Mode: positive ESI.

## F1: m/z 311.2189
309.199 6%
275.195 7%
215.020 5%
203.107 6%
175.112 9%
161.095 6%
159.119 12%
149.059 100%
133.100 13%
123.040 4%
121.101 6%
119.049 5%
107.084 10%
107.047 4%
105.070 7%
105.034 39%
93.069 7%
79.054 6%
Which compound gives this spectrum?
Best ion formula, uncertain: C18H31O4+. (p = 0.78). Retention 5.5 min.
Peak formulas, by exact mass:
- 161.095 C11H13O+ loss of C7H18O3
- 149.059 C9H9O2+ loss of C9H22O2
- 133.100 C10H13+ loss of C8H18O4
- 121.101 C9H13+ loss of C9H18O4
- 119.049 C8H7O+ loss of C10H24O3
- 107.084 C8H11+
- 105.070 C8H9+
- 105.034 C7H5O+
- 93.069 C7H9+
- 79.054 C6H7+

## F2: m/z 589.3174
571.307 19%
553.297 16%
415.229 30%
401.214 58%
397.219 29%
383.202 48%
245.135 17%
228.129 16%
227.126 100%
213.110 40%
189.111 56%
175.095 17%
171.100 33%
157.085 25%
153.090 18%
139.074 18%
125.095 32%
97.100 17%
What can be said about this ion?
Best ion formula, uncertain: C29H49O12+. Retention 5.7 min.
Peak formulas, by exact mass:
- 571.307 C29H47O11+ loss of H2O
- 553.297 C29H45O10+ loss of 2 H2O
- 415.229 C21H35O8+ loss of C8H14O4
- 401.214 C20H33O8+ loss of C9H16O4
- 397.219 C21H33O7+ loss of C8H16O5
- 383.202 C20H31O7+
- 245.135 C12H21O5+
- 227.126 C12H19O4+
- 213.110 C11H17O4+
- 189.111 C9H17O4+
- 175.095 C8H15O4+
- 171.100 C9H15O3+
- 157.085 C8H13O3+
- 153.090 C9H13O2+
- 139.074 C8H11O2+
- 125.095 C8H13O+
- 97.100 C7H13+

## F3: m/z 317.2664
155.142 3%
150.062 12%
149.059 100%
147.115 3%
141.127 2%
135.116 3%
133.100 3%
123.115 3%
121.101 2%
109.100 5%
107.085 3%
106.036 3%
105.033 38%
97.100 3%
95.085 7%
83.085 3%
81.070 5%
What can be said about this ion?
Ion C18H37O4+, likely [M+H]+ of C18H36O4; structure open. Retention 6.2 min.

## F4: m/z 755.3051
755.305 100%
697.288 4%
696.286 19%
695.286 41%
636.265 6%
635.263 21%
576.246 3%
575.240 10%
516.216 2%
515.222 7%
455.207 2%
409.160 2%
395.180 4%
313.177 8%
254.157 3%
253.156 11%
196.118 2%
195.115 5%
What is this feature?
Losses from the precursor: C2H4O2 to 695.286, C6H12O6 to 575.240. Retention 5.5 min.

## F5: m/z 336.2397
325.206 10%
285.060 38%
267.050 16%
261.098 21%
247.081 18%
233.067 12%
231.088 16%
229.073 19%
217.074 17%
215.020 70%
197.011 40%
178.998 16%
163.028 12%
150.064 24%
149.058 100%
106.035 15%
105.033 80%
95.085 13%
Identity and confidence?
Small ions: 95.085 C7H11+. Retention 6.2 min.

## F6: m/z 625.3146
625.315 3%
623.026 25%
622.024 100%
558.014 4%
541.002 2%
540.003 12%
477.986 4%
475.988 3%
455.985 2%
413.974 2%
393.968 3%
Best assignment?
Best ion formula, uncertain: C30H50NaO12+. This scan alone may not settle the call. Some main peaks are unassigned, so the spectrum may be mixed. Retention 5.9 min.

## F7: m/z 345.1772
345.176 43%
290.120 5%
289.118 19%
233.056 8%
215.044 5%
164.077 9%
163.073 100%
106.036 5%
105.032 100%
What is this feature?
Ion C15H31NaO5P+, likely [M+Na]+ of C15H31O5P; structure open. This scan alone may not settle the call. (p = 0.73). Retention 6.5 min.
Chance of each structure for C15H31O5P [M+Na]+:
- butyl 3-dibutoxyphosphorylpropanoate, CCCCOC(=O)CCP(=O)(OCCCC)OCCCC, p=0.33
- butyl 2-dibutoxyphosphorylpropanoate, CCCCOC(=O)C(C)P(=O)(OCCCC)OCCCC, p=0.05
- other, p=0.62
Peak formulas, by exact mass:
- 345.176 C15H31NaO5P+ (precursor)
- 289.118 C11H23NaO5P+ loss of C4H8
- 215.044 C7H13NaO4P+ loss of C8H18O
- 163.073 C10H11O2+ loss of C5H20NaO3P
- 105.032 C7H5O+

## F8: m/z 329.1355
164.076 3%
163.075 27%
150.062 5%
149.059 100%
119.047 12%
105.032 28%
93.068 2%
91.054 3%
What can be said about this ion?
[M+H]+ of C19H20O5; best candidate, uncertain: 2-(2-benzoyloxyethoxy)ethyl 4-methylbenzoate, Cc1ccc(C(=O)OCCOCCOC(=O)c2ccccc2)cc1. Likely class: Benzene and substituted derivatives. (p = 0.60). Retention 6.4 min.
Chance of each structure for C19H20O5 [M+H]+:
- 2-(2-benzoyloxyethoxy)ethyl 4-methylbenzoate, Cc1ccc(C(=O)OCCOCCOC(=O)c2ccccc2)cc1, p=0.60
- other, p=0.40
Peak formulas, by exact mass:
- 163.075 C10H11O2+ loss of C9H10O3
- 149.059 C9H9O2+ loss of C10H12O3
- 105.032 C7H5O+

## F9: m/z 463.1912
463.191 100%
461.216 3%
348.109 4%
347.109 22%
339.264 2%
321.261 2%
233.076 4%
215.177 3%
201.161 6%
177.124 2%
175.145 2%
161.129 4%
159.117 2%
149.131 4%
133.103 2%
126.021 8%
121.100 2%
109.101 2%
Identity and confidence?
Best ion formula, uncertain: C22H32NaO9+. This scan alone may not settle the call. (p = 0.79). Retention 5.4 min.
Peak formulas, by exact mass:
- 463.191 C22H32NaO9+ (precursor)
- 347.109 C16H20NaO7+ loss of C6H12O2
- 233.076 C11H14NaO4+
- 177.124 C10H18NaO+
- 159.117 C12H15+
- 149.131 C11H17+
- 121.100 C9H13+
- 109.101 C8H13+

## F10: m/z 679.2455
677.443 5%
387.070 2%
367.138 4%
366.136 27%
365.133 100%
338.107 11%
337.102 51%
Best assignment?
Best ion formula, uncertain: C38H40NaO10+. Another ion of the same compound would help confirm this. (p = 0.66). Retention 6.2 min.
Peak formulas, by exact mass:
- 337.102 C18H18NaO5+

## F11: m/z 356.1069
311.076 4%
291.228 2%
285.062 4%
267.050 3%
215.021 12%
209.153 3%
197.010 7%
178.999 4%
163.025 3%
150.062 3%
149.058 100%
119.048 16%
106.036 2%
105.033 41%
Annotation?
Candidate ion formulas, none certain: C14H18N3O8+, score 0.58. The first would be C14H17N3O8 as [M+H]+. Under C14H18N3O8+: fragments: 149.058 C9H9O2+, 119.048 C8H7O+, 105.033 C7H5O+. Retention 6.1 min.

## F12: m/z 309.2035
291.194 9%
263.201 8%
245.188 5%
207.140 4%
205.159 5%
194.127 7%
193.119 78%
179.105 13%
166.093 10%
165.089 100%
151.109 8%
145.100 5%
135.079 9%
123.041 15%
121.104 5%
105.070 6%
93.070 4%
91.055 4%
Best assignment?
Ion C18H29O4+, likely [M+H]+ of C18H28O4; structure open. This scan alone may not settle the call. (p = 0.74). Retention 6.4 min.
Peak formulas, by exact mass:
- 291.194 C18H27O3+ loss of H2O
- 245.188 C17H25O+ loss of CH2O2 + H2O
- 179.105 C11H15O2+ loss of C7H14O2
- 165.089 C10H13O2+ loss of C8H16O2
- 145.100 C11H13+ loss of C7H16O4
- 135.079 C9H11O+ loss of C9H18O3
- 105.070 C8H9+

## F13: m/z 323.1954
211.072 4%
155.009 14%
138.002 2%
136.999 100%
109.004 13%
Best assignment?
[M+H]+ of C15H31O5P, probably butyl 3-dibutoxyphosphorylpropanoate, CCCCOC(=O)CCP(=O)(OCCCC)OCCCC. (p = 0.72). Retention 6.5 min.
Chance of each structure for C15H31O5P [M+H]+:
- butyl 3-dibutoxyphosphorylpropanoate, CCCCOC(=O)CCP(=O)(OCCCC)OCCCC, p=0.72
- other, p=0.28
Peak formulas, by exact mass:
- 211.072 C7H16O5P+ loss of C8H16
- 155.009 C3H8O5P+ loss of C12H24
- 136.999 C3H6O4P+ loss of C12H26O
- 109.004 C2H6O3P+

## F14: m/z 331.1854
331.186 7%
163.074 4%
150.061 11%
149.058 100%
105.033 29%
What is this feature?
[M+Na]+ of C18H28O4; best candidate, uncertain: 2-(2-heptoxyethoxy)ethyl benzoate, CCCCCCCOCCOCCOC(=O)c1ccccc1. (p = 0.58). Retention 6.5 min.
Chance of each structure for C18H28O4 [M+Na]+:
- 2-(2-heptoxyethoxy)ethyl benzoate, CCCCCCCOCCOCCOC(=O)c1ccccc1, p=0.58
- other, p=0.42
Peak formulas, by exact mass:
- 331.186 C18H28NaO4+ (precursor)
- 149.058 C9H9O2+ loss of C9H19NaO2
- 105.033 C7H5O+

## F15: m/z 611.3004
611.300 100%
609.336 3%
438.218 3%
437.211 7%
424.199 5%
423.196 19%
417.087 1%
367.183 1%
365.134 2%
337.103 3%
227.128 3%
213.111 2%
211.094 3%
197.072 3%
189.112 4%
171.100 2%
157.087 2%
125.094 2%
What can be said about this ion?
Best ion formula, uncertain: C29H48NaO12+. Retention 5.7 min.
Peak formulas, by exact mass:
- 611.300 C29H48NaO12+ (precursor)
- 438.218 C21H35NaO8+•
- 437.211 C21H34NaO8+ loss of C8H14O4
- 213.111 C11H17O4+
- 189.112 C9H17O4+
- 171.100 C9H15O3+
- 125.094 C8H13O+

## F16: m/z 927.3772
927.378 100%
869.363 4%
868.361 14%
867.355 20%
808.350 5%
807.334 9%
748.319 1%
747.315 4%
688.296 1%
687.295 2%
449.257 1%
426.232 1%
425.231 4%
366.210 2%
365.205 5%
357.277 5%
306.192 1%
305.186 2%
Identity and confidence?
Losses from the precursor: C2H4O2 to 867.355, C6H12O6 to 747.315. Retention 5.9 min.

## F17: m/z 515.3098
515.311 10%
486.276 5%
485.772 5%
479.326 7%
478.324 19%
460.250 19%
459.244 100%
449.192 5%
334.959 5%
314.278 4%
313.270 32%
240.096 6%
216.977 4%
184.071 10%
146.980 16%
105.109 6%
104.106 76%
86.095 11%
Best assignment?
Small ions: 104.106 C5H14NO+, 86.095 C5H12N+. Often a marker: 104.106 (choline); isomers are possible. Retention 6.5 min.

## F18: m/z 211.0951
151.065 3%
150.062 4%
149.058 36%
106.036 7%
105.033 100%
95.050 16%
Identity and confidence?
[M+H]+ of C11H14O4, probably 2-(2-Hydroxyethoxy)ethyl benzoate, O=C(OCCOCCO)c1ccccc1. Likely class: Benzene and substituted derivatives. (p = 0.75). Retention 5.6 min.
Chance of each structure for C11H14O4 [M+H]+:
- 2-(2-Hydroxyethoxy)ethyl benzoate, O=C(OCCOCCO)c1ccccc1, p=0.75
- other, p=0.25
Peak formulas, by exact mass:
- 149.058 C9H9O2+ (*CCOC(=O)c1ccccc1)
- 105.033 C7H5O+ benzoyl
- 95.050 C6H7O+ loss of C5H8O3

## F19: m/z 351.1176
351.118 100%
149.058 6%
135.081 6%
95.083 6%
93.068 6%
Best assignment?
Best ion formula, uncertain: C19H20NaO5+. (p = 0.64). Retention 6.4 min.
Chance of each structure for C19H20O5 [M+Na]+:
- COc1ccc(C(C)c2cc3c(cc2OCC(C)=O)OCO3)cc1, p=0.10
- other, p=0.90
Peak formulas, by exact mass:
- 351.118 C19H20NaO5+ (precursor)
- 149.058 C9H9O2+
- 93.068 C7H9+

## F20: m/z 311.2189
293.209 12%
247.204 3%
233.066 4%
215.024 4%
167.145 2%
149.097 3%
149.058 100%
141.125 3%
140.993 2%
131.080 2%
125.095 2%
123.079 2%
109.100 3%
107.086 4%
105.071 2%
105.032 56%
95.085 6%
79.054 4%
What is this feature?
The ion is C18H31O4+. This scan alone may not settle the call. (p = 0.92). Retention 6.3 min.
Peak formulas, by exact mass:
- 293.209 C18H29O3+ loss of H2O
- 149.058 C9H9O2+ loss of C9H22O2
- 105.032 C7H5O+
- 95.085 C7H11+

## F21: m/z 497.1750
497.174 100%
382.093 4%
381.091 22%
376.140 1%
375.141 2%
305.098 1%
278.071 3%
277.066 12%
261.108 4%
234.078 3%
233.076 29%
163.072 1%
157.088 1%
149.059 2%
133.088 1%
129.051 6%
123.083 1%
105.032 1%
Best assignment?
Ion C25H30NaO9+, likely [M+Na]+ of C25H30O9; structure open. Likely class: Benzene and substituted derivatives. (p = 0.89). Retention 5.7 min.
Peak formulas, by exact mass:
- 497.174 C25H30NaO9+ (precursor)
- 381.091 C19H18NaO7+ loss of C6H12O2
- 277.066 C12H14NaO6+
- 261.108 C13H18NaO4+
- 233.076 C11H14NaO4+
- 163.072 C8H12NaO2+
- 149.059 C9H9O2+
- 129.051 C4H10NaO3+
- 105.032 C7H5O+

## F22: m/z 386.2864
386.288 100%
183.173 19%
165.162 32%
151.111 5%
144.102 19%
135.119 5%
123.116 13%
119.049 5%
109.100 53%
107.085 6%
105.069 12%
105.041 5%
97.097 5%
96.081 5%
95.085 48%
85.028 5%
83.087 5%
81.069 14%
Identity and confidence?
Ion C21H40NO5+, likely [M+H]+ of C21H39NO5; structure open. (p = 0.82). Retention 5.5 min.
Peak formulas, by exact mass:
- 386.288 C21H40NO5+ (precursor)
- 183.173 C12H23O+
- 151.111 C10H15O+
- 144.102 C7H14NO2+
- 123.116 C9H15+
- 119.049 C8H7O+
- 109.100 C8H13+
- 107.085 C8H11+
- 105.069 C8H9+
- 96.081 C6H10N+
- 95.085 C7H11+
- 85.028 C4H5O2+
- 81.069 C6H9+

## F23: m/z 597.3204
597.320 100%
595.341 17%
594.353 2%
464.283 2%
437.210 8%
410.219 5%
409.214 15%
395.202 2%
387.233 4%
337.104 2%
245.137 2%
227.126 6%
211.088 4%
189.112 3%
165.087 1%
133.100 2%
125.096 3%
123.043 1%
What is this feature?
Best ion formula, uncertain: C29H50NaO11+. Another ion of the same compound would help confirm this. Retention 5.7 min.

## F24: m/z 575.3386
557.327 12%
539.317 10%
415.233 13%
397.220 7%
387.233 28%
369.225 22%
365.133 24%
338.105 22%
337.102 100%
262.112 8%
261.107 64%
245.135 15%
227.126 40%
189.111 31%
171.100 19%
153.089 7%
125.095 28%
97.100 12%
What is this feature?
Best ion formula, uncertain: C29H51O11+. Retention 5.8 min.

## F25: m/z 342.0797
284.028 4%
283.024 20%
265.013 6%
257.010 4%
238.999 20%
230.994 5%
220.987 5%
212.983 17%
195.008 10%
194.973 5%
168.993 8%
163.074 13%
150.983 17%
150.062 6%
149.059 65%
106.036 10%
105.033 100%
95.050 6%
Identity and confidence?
Likely calcium adduct ion: CaC17H19N2OCl+. (p = 0.55). Retention 6.0 min.

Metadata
Source: Homo sapiens
Acquired on: maXis
Preparation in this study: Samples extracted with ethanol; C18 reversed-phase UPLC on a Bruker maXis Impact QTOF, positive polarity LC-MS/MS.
Material: feces
Clinical group: healthy late preterm infant
Method: C18 RP-UPLC maXis Impact positive mode
Keywords: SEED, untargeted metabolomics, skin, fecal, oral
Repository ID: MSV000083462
